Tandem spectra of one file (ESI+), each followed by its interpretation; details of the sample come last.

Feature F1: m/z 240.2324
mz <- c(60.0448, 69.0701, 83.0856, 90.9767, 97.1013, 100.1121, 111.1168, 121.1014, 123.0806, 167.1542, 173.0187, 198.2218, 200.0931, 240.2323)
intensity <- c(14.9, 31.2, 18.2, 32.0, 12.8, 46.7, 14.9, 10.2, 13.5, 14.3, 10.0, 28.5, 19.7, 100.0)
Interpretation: Best ion formula, uncertain: C15H30NO+. RT = 436 s.
Fragment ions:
- 240.2323 precursor
- 198.2218 C13H28N+ (loss of C2H2O)
- 123.0806 C8H11O+
- 121.1014 C9H13+
- 111.1168 C8H15+
- 100.1121 C6H14N+
- 97.1013 C7H13+
- 83.0856 C6H11+
- 69.0701 C5H9+
- 60.0448 C2H6NO+

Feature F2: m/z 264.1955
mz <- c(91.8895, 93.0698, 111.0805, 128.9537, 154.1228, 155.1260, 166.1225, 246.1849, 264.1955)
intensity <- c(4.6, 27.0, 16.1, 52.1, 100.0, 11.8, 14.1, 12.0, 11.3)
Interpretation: C16H26NO2+; most likely C16H25NO2 as [M+H]+. No structure assigned. RT = 280 s.
Fragment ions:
- 264.1955 precursor
- 246.1849 C16H24NO+ (loss of H2O)
- 166.1225 C10H16NO+ (loss of C6H10O)
- 154.1228 C9H16NO+
- 111.0805 C7H11O+
- 93.0698 C7H9+

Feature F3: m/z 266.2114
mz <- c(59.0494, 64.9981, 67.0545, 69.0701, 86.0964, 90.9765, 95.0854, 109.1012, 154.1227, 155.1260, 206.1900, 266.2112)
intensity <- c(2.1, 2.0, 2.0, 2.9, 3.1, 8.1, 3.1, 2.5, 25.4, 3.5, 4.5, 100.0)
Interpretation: Best ion formula, uncertain: C16H28NO2+. RT = 295 s.
Ranked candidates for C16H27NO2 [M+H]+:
- (2-piperidin-1-yl-9-bicyclo[3.3.1]nonanyl) acetate, CC(=O)OC1C2CCCC1C(N1CCCCC1)CC2: 15%
- other: 85%
Fragment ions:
- 266.2112 precursor
- 206.1900 C14H24N+ (loss of C2H4O2)
- 154.1227 C9H16NO+
- 109.1012 C8H13+
- 95.0854 C7H11+
- 86.0964 C5H12N+
- 69.0701 C5H9+
- 67.0545 C5H7+
- 59.0494 C3H7O+

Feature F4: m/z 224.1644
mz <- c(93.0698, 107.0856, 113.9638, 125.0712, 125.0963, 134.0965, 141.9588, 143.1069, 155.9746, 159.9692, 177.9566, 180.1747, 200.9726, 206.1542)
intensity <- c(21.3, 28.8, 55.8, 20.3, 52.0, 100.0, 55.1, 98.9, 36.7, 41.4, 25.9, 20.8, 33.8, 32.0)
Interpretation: Best ion formula, uncertain: C13H22NO2+. RT = 233 s.
Fragment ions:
- 206.1542 C13H20NO+ (loss of H2O)
- 180.1747 C12H22N+ (loss of CO2)
- 143.1069 C8H15O2+ (loss of C5H7N)
- 134.0965 C9H12N+ (loss of C4H10O2)
- 125.0963 C8H13O+ (loss of C5H9NO)
- 107.0856 C8H11+
- 93.0698 C7H9+

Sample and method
Organism: Homo sapiens
Acquired on: Q Exactive
Run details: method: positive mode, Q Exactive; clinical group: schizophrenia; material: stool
Dataset: Schizophrenia and aging study
